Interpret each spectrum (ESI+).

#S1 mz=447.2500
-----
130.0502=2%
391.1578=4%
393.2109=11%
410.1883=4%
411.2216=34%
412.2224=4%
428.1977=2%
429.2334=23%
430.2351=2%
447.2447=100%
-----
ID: By mass alone: 130.0502 C5H8NO3+. Observed at 4.9 min.

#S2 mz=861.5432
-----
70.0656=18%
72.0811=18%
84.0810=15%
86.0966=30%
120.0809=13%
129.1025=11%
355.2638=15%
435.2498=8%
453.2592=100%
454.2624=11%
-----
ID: By mass alone: 120.0809 C8H10N+, 86.0966 C5H12N+, 84.0810 C5H10N+, 72.0811 C4H10N+, 70.0656 C4H8N+. Observed at 5.0 min.

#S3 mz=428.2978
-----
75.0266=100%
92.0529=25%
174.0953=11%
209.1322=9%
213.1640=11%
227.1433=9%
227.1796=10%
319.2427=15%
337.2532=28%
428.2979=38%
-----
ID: Best ion formula, uncertain: C27H42NOS+. (p = 0.51). Observed at 5.1 min.
Fragment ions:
428.2979 precursor
337.2532 C24H33O+ loss of C3H9NS
319.2427 C24H31+
227.1796 C17H23+
227.1433 C16H19O+
213.1640 C16H21+
209.1322 C16H17+
174.0953 C8H16NOS+
92.0529 C3H10NS+
75.0266 C3H7S+
Candidates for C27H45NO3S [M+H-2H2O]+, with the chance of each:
CSCCNC(=O)CCC(C)C1CCC2C3C=CC4CC(O)CCC4(C)C3CC(O)C12C (in silico) (0.19)
not listed (0.81)

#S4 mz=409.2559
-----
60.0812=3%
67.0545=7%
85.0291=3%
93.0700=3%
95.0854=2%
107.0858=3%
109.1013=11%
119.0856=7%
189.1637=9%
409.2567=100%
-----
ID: Best ion formula, uncertain: C21H38NaO6+. This ion alone may not settle the call. (p = 0.64). Observed at 5.2 min.
Fragment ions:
409.2567 precursor
189.1637 C14H21+
119.0856 C9H11+
109.1013 C8H13+
107.0858 C8H11+
95.0854 C7H11+
93.0700 C7H9+
85.0291 C4H5O2+
67.0545 C5H7+

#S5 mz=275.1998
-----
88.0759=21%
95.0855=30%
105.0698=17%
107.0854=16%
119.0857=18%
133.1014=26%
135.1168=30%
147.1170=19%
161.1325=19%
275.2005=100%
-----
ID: By mass alone: 161.1325 C12H17+, 147.1170 C11H15+, 135.1168 C10H15+, 133.1014 C10H13+, 119.0857 C9H11+, 107.0854 C8H11+, 105.0698 C8H9+, 95.0855 C7H11+. Observed at 5.1 min.

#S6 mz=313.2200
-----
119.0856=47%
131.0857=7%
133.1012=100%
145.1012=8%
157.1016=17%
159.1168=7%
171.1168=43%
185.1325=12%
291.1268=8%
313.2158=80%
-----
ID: Unassigned. Observed at 5.0 min.

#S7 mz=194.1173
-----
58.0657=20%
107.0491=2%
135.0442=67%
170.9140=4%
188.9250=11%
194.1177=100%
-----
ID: [M]+ of C11H16NO2; a weak lead is (4-carboxyphenyl)methyl-trimethylazanium, C[N+](C)(C)Cc1ccc(C(=O)O)cc1 or something close to it. Likely class: Benzene and substituted derivatives. (p = 0.51). Observed at 5.2 min.
Fragment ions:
194.1177 precursor
135.0442 C8H7O2+ loss of C3H9N
58.0657 C3H8N+
Candidates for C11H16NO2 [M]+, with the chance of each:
(4-carboxyphenyl)methyl-trimethylazanium, C[N+](C)(C)Cc1ccc(C(=O)O)cc1 (0.39)
(3-carboxyphenyl)methyl-trimethylazanium, C[N+](C)(C)Cc1cccc(C(=O)O)c1 (0.03)
not listed (0.58)

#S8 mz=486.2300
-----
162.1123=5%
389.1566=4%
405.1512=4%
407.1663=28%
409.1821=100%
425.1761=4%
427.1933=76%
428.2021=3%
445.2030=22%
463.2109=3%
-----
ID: Ranked ion formulas (unconfirmed): C18H36N3O12+, score 0.15. Observed at 5.0 min.

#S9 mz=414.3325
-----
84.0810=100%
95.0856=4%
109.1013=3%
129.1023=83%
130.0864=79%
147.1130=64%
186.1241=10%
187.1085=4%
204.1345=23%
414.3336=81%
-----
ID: Likely formula C22H43N3O4 ([M+H]+, ion C22H44N3O4+). Likely class: Carboxylic acids and derivatives. This scan alone may not settle the call. (p = 0.90). Observed at 5.2 min.
Fragment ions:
414.3336 precursor
204.1345 C8H18N3O3+
186.1241 C8H16N3O2+
147.1130 C6H15N2O2+
130.0864 C6H12NO2+
84.0810 C5H10N+
Candidates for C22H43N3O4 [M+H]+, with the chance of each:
CCCCCCCCCCCCCC(=O)NCC(=O)NC(CCCCN)C(=O)O (in silico) (0.19)
not listed (0.81)

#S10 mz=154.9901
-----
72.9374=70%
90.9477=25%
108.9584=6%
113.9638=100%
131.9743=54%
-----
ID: Reads as inorganic or metal-containing ion. (p = 0.80). Observed at 5.2 min.

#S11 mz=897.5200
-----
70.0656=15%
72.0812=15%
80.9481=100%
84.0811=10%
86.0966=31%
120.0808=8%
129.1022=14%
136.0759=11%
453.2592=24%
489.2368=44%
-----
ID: By mass alone: 136.0759 C8H10NO+, 120.0808 C8H10N+, 86.0966 C5H12N+, 84.0811 C5H10N+, 72.0812 C4H10N+, 70.0656 C4H8N+. Observed at 5.0 min.

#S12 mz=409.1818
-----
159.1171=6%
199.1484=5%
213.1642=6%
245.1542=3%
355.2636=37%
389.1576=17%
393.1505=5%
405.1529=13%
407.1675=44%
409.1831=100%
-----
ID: By mass alone: 159.1171 C12H15+. Observed at 5.0 min.

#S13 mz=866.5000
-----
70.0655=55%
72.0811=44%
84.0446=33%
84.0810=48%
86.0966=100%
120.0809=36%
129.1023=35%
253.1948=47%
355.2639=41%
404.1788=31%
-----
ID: By mass alone: 120.0809 C8H10N+, 86.0966 C5H12N+, 84.0810 C5H10N+, 84.0446 C4H6NO+, 72.0811 C4H10N+, 70.0655 C4H8N+. Observed at 5.0 min.

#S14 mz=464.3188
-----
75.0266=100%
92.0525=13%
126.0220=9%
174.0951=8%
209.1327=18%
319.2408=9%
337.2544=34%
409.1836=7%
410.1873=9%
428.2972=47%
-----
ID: Tentatively CSCCNC(=O)CCC(C)C1CCC2C3C(O)CC4CC(O)CCC4(C)C3CC(O)C12C (C27H47NO4S, [M+H-H2O]+). Likely class: Steroids and steroid derivatives. This scan alone may not settle the call. (p = 0.54). Observed at 5.1 min.
Fragment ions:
428.2972 C27H42NOS+ loss of 2 H2O
209.1327 C16H17+
174.0951 C8H16NOS+
126.0220 C2H8NO3S+
92.0525 C3H10NS+
75.0266 C3H7S+
Candidates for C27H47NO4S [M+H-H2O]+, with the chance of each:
CSCCNC(=O)CCC(C)C1CCC2C3C(O)CC4CC(O)CCC4(C)C3CC(O)C12C (0.54)
CSCCNC(=O)CCC(C)C1CCC2C3C(O)C(O)C4CC(O)CCC4(C)C3CCC12C (0.08)
not listed (0.38)

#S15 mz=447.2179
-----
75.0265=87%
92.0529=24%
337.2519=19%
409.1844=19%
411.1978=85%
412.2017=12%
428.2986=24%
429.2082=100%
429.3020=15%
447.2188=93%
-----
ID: Losses from the precursor: H2O to 429.2082, 2 H2O to 411.1978. Observed at 5.1 min.

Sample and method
Organism: Mus musculus
MS platform: Q Exactive
Preparation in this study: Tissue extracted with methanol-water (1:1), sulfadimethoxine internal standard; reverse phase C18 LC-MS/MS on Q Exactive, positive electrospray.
Sample metadata: extract: methanol-water (1:1); material: ileum; method: reverse phase C18, positive ESI, Q Exactive
Dataset: ABX 3D Mouse Plates 1-16
Keywords: 3DMouse
MassIVE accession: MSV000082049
